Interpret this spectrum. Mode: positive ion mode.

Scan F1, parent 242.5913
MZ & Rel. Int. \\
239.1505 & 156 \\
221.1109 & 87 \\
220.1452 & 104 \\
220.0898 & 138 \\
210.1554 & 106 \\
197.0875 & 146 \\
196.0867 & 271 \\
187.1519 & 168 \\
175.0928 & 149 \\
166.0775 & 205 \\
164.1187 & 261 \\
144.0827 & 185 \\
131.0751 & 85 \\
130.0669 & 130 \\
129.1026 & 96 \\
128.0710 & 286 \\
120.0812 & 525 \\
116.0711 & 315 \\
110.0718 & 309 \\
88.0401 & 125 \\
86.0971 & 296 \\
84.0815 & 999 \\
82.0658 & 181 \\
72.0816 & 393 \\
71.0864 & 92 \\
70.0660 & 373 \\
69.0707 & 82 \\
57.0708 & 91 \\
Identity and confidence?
No confident formula. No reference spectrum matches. Retention 497 s.

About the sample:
Organism or sample type: Mus musculus
Mass spectrometer: Q-Exactive
Study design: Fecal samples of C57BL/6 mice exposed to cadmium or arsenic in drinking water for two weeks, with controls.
Strain: C57BL/6
Method: nanoLC Q-Exactive positive DDA
Material: feces
Medium: drinking water
Time: 2 weeks exposure
Project: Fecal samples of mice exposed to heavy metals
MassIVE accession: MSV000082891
